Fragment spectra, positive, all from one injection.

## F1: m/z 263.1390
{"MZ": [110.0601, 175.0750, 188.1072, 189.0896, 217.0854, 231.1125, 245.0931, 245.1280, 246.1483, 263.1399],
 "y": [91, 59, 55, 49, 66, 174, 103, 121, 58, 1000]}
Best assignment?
Ion formula probably C14H19N2O3+. Estimated probability 0.81. Retention time: 101 s.

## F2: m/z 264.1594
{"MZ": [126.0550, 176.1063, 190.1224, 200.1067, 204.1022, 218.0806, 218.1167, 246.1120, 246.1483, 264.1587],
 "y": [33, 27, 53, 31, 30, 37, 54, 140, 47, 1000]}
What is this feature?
Ion formula probably C15H22NO3+. Retention time: 101 s.

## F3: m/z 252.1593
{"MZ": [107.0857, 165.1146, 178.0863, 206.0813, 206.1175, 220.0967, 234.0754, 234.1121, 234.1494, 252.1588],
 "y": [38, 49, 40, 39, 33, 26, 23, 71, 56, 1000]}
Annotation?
The ion is C14H22NO3+. Estimated probability 0.99. Retention time: 102 s.

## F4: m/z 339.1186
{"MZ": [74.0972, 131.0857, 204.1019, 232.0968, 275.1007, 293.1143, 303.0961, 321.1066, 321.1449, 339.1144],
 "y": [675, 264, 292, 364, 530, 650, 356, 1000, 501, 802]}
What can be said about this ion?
Likely formula C15H18N2O7 ([M+H]+, ion C15H19N2O7+). A better scan would help confirm this. Estimated probability 0.78. Retention time: 102 s.
Ranked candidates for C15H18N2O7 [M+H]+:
- COc1cc(N2C(=O)NC(CCC(=O)O)C2=O)cc(OC)c1OC (0.15)
- other (0.85)

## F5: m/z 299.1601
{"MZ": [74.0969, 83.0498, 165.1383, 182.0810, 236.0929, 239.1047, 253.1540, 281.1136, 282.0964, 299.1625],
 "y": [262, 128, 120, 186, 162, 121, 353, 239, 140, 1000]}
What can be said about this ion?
Ion formula probably C14H23N2O5+. Estimated probability 0.77. Retention time: 103 s.

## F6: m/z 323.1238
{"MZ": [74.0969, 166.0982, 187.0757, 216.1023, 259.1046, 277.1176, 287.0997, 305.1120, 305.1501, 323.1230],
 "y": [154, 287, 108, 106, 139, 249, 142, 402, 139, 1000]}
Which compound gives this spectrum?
The ion is C15H19N2O6+. A better scan would help confirm this. Retention time: 103 s.

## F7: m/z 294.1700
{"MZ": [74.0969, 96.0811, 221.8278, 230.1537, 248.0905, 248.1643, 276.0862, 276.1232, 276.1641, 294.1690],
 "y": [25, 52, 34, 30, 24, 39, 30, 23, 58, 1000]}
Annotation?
Ion formula probably C16H24NO4+. Estimated probability 0.87. Retention time: 103 s.

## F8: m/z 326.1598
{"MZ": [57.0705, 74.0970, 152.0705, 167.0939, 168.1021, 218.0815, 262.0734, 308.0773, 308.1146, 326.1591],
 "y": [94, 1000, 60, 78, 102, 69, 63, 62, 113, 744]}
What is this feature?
Ion formula probably C16H24NO6+. This spectrum alone may not be enough to confirm it. Estimated probability 0.76. Retention time: 104 s.

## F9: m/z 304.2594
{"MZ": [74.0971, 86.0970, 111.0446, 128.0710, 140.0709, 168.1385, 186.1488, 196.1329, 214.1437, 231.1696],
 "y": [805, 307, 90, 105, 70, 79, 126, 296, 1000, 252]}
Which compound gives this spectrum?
Ion formula probably C15H34N3O3+. A better scan would help confirm this. Retention time: 104 s.

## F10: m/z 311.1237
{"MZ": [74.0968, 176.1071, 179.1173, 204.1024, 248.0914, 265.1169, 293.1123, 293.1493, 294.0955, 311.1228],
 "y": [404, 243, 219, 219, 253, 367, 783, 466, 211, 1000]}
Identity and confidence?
Likely formula C14H18N2O6 ([M+H]+, ion C14H19N2O6+). A better scan would help confirm this. Estimated probability 0.78. Retention time: 104 s.
Ranked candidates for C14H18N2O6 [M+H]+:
- NC(=O)CCC(NC(Cc1ccc(O)cc1)C(=O)O)C(=O)O (0.16)
- O=C(O)CCCCN=CC=C1C=C(C(=O)O)NC(C(=O)O)C1 (0.03)
- other (0.81)

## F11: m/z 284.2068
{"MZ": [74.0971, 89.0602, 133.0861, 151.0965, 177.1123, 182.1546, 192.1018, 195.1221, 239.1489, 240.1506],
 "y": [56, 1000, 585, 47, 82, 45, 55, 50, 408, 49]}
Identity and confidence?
Likely formula C12H26O6 ([M+NH4]+, ion C12H30NO6+). Likely class: Organooxygen compounds. Estimated probability 0.89. Retention time: 106 s.
Ranked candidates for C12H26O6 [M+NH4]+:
- 3,6,9,12,15-Pentaoxaheptadecan-1-ol, CCOCCOCCOCCOCCOCCO (0.41)
- other (0.59)

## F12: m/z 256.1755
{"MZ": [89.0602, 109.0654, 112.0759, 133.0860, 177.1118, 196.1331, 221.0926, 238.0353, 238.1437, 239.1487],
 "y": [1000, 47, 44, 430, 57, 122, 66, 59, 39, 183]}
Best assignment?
Likely pentaethylene glycol, OCCOCCOCCOCCOCCO (C10H22O6, [M+NH4]+). Likely class: Organooxygen compounds. Estimated probability 0.87. Retention time: 106 s.
Ranked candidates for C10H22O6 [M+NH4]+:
- pentaethylene glycol, OCCOCCOCCOCCOCCO (0.87)
- other (0.13)

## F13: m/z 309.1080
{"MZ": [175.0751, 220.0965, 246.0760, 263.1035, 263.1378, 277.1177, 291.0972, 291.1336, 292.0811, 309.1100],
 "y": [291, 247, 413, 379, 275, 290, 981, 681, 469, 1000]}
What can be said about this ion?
Likely formula C14H16N2O6 ([M+H]+, ion C14H17N2O6+). Estimated probability 0.82. Retention time: 108 s.
Ranked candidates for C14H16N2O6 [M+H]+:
- Indicaxanthin, O=C([O-])C1=CC(=CC=[N+]2CCCC2C(=O)O)CC(C(=O)O)N1 (0.10)
- other (0.90)

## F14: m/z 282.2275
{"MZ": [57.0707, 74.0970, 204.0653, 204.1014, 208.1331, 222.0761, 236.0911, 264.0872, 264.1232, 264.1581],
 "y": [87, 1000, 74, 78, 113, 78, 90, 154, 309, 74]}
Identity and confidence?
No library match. Formula: undetermined. By mass alone: 74.0970 C4H12N+. Retention time: 111 s.

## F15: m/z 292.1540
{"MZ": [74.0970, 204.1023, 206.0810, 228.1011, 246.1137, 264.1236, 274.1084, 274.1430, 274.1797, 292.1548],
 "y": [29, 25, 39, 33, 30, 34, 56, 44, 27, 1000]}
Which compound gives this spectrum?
Ion formula probably C16H22NO4+. Retention time: 112 s.

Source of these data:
Source given for the study: environmental samples
Acquired on: Q Exactive
Study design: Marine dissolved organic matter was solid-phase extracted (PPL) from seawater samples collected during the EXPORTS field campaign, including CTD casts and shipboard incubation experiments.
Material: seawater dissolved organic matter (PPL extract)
Setting: shipboard incubation experiment
Method: LC-MS/MS positive mode, Q Exactive
Dataset: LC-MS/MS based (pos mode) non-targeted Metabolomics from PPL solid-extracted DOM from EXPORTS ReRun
Tags: dom, EXPORTS, Marine Metabolomics
